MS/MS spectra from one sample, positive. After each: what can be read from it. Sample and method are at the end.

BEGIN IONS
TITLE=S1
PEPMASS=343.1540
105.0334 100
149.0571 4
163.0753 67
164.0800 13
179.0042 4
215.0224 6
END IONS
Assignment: [M+H]+ of C20H22O5; best candidate, uncertain: Di(propylene glycol) dibenzoate, CC(COCC(C)OC(=O)c1ccccc1)OC(=O)c1ccccc1. Likely class: Benzene and substituted derivatives. Estimated probability 0.60. Eluted at 293 s.
Peaks: 163.0753: C10H11O2+ loss of C10H12O3; 105.0334: C7H5O+
Chance of each structure for C20H22O5 [M+H]+: Di(propylene glycol) dibenzoate, CC(COCC(C)OC(=O)c1ccccc1)OC(=O)c1ccccc1, p=60%; 2-(2-benzoyloxypropoxy)propyl benzoate, CC(COC(=O)c1ccccc1)OCC(C)OC(=O)c1ccccc1, p=11%; 3-(3-benzoyloxypropoxy)propyl benzoate, O=C(OCCCOCCCOC(=O)c1ccccc1)c1ccccc1, p=10%; 2-(1-benzoyloxypropan-2-yloxy)propyl benzoate, CC(COC(=O)c1ccccc1)OC(C)COC(=O)c1ccccc1, p=9%; none of these, p=10%

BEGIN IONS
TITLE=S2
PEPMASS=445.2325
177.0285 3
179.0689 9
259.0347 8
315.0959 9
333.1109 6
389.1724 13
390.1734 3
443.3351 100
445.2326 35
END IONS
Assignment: Best ion formula, uncertain: C20H39NaO7P+. Some main peaks are unassigned, so the spectrum may be mixed. Eluted at 447 s.

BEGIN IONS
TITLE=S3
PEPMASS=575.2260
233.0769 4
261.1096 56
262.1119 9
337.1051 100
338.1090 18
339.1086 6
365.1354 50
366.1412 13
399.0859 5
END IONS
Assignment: Best ion formula, uncertain: C31H36NaO9+. Estimated probability 0.60. Eluted at 278 s.
Peaks: 399.0859: C22H16NaO6+ loss of C9H20O3; 233.0769: C11H14NaO4+

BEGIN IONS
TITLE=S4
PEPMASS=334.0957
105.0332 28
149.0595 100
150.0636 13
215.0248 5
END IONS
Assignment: No confident match or formula. Eluted at 283 s.

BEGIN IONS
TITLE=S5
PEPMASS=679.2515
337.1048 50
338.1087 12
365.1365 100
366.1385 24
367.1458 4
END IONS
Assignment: Ranked ion formulas (unconfirmed): C40H39O10+ (score 0.13, explains 100%). Eluted at 359 s.

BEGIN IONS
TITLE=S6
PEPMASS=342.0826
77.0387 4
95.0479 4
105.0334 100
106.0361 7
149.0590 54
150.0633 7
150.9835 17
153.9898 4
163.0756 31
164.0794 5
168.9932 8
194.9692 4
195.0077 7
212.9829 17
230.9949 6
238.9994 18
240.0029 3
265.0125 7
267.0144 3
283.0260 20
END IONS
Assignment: Reads as calcium adduct ion (CaC17H19N2OCl+). Estimated probability 0.55. Eluted at 360 s.

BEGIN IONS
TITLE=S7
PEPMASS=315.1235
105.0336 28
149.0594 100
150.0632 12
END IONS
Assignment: [M+H]+ of C18H18O5; probably Diethylene glycol dibenzoate, O=C(OCCOCCOC(=O)c1ccccc1)c1ccccc1 or a near isomer. Estimated probability 0.89. Eluted at 426 s.
Peaks: 149.0594: C9H9O2+ loss of C9H10O3; 105.0336: C7H5O+
Chance of each structure for C18H18O5 [M+H]+: Diethylene glycol dibenzoate, O=C(OCCOCCOC(=O)c1ccccc1)c1ccccc1, p=42%; none of these, p=58%

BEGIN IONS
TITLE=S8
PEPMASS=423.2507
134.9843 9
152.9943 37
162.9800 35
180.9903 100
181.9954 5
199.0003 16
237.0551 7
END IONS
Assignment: [M+H]+ of C20H39O7P; best candidate, uncertain: dibutyl 2-dibutoxyphosphorylbutanedioate, CCCCOC(=O)CC(C(=O)OCCCC)P(=O)(OCCCC)OCCCC. A better scan would help confirm this. Estimated probability 0.57. Eluted at 447 s.
Peaks: 237.0551: C8H14O6P+ loss of C12H26O; 199.0003: C4H8O7P+; 180.9903: C4H6O6P+; 162.9800: C4H4O5P+; 152.9943: C3H6O5P+; 134.9843: C3H4O4P+
Chance of each structure for C20H39O7P [M+H]+: dibutyl 2-dibutoxyphosphorylbutanedioate, CCCCOC(=O)CC(C(=O)OCCCC)P(=O)(OCCCC)OCCCC, p=57%; none of these, p=43%

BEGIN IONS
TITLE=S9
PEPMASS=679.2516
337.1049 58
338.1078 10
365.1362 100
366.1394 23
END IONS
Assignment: Ranked ion formulas (unconfirmed): C40H39O10+ (score 0.14, explains 100%). Eluted at 403 s.

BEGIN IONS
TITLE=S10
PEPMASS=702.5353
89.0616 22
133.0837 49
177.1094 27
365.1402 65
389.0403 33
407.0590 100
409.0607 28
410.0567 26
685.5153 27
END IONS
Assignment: Best ion formula, uncertain: C35H76NO12+. A better scan would help confirm this. Some main peaks are unassigned, so the spectrum may be mixed. Eluted at 445 s.

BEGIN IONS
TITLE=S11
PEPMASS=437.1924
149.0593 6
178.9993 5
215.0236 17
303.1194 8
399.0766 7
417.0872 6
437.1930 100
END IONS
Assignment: Best ion formula, uncertain: C24H30NaO6+. A better scan would help confirm this. Eluted at 347 s.

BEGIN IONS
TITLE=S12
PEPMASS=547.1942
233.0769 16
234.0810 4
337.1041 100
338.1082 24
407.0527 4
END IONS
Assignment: Ranked ion formulas (unconfirmed): C26H31N2O11+ (score 0.09, explains 100%). Eluted at 291 s.

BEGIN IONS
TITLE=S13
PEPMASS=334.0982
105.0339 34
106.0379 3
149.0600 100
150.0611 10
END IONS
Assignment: No annotation. Eluted at 313 s.

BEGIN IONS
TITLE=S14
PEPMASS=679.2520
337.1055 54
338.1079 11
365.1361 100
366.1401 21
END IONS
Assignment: Ranked ion formulas (unconfirmed): C40H39O10+ (score 0.17, explains 100%). Eluted at 292 s.

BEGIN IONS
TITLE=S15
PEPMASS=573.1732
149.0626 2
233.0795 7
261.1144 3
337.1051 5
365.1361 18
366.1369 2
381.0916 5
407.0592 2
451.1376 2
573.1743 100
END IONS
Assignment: C30H30NaO10+; most likely C30H30O10 as [M+Na]+. No structure assigned. Estimated probability 0.76. Eluted at 401 s.
Peaks: 573.1743: C30H30NaO10+ precursor; 381.0916: C19H18NaO7+ loss of C11H12O3; 261.1144: C15H17O4+
Chance of each structure for C30H30O10 [M+Na]+: O=C(OCCOCCOC(=O)c1ccccc1C(=O)OCCOCCOC(=O)c1ccccc1)c1ccccc1 (in silico), p=21%; none of these, p=79%

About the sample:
Mass spectrometer: maXis
Method: C18 RP-UPLC maXis Impact positive mode
Run type: blank
MassIVE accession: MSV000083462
